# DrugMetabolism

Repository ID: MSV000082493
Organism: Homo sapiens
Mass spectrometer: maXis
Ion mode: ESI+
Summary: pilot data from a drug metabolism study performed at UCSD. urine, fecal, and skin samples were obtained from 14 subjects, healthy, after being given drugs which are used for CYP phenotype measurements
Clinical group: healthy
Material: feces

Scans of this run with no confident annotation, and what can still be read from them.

{"spectrumId": "F1", "pepmass": 303.1683, "rtSeconds": 175, "peaks": [[113.057,11],[120.077,5],[124.070,16],[180.072,9],[180.101,100,"C10H14NO2+"],[262.945,6],[263.955,6],[285.183,9],[286.020,6],[290.937,7]]}
Assignment: Tentative composition C17H23N2O3+. The call may need more than this one scan.
Structure candidates for C17H22N2O3 [M+H]+, most likely first: CCC1=C(C)C(=O)NC1=Cc1[nH]c(C)c(CCC(=O)O)c1C: 0.09; C=CC1=C(C)C(Cc2[nH]cc(CCC(=O)OC)c2C)NC1=O: 0.03; not listed: 0.88

{"spectrumId": "F2", "pepmass": 609.3229, "rtSeconds": 198, "peaks": [[164.055,9,"C5H10NO5+"],[180.097,64,"C5H14N3O4+"],[303.170,100,"C17H23N2O3+"],[304.174,16],[305.185,21],[337.104,13],[365.134,11],[484.251,22,"C31H34NO4+"],[580.689,9],[609.328,18,"C33H45N4O7+ precursor"]]}
Assignment: Likely formula C33H44N4O7 ([M+H]+, ion C33H45N4O7+). A better scan would help confirm this.
Structure candidates for C33H44N4O7 [M+H]+, most likely first: CCC1=C(C)C(Cc2[nH]c(Cc3[nH]c(CC4NC(=O)C(C)=C4CCO)c(C)c3CCC(=O)O)c(CCC(=O)O)c2C)NC1=O: 0.19; CC=C1C(=O)NC(Cc2[nH]c(Cc3[nH]c(=CC4NC(=O)C(C)C4CC)c(=CO)c3CCC(=O)O)c(CCC(=O)O)c2C)C1C: 0.03; CCC1C(=O)NC(Cc2[nH]c(Cc3[nH]c(C=C4NC(=O)C(C)C4CC)c(C)c3CCC(=O)O)c(CCC(=O)O)c2C)C1=CO: 0.03; not listed: 0.75

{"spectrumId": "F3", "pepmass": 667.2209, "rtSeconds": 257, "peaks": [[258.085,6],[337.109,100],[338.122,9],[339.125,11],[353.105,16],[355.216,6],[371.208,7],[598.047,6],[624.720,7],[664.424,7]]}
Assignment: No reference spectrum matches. Tentative formulas, best first: C24H44O19P+, score 0.11.

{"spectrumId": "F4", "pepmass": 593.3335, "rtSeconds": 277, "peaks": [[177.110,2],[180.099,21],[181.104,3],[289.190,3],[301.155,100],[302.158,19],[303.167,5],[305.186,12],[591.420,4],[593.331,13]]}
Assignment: Likely formula C33H44N4O6 ([M+H]+, ion C33H45N4O6+). Likely class: Tetrapyrroles and derivatives. A better scan would help confirm this.
Structure candidates for C33H44N4O6 [M+H]+, most likely first: Urobilinogen, CCC1=C(C)C(Cc2[nH]c(Cc3[nH]c(CC4NC(=O)C(C)=C4CC)c(C)c3CCC(=O)O)c(CCC(=O)O)c2C)NC1=O: 0.30; not listed: 0.70

{"spectrumId": "F5", "pepmass": 732.5770, "rtSeconds": 356, "peaks": [[231.158,7,"C12H23O4+"],[414.300,100,"C26H40NO3+"],[415.307,40],[416.310,8],[432.312,18,"C26H42NO4+"],[728.501,8],[729.002,42],[729.490,26],[730.505,7],[732.570,16,"C44H78NO7+ precursor"]]}
Assignment: Tentative composition C44H78NO7+.

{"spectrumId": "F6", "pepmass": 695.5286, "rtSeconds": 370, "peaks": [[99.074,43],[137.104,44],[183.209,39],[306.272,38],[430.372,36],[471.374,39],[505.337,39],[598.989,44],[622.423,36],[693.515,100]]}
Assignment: Tentative composition C42H72NaO6+. This ion alone may not settle the call.

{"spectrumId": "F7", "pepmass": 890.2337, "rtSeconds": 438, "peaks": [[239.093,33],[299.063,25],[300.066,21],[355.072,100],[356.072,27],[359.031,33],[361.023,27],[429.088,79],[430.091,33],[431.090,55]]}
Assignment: Likely siloxane background ion.
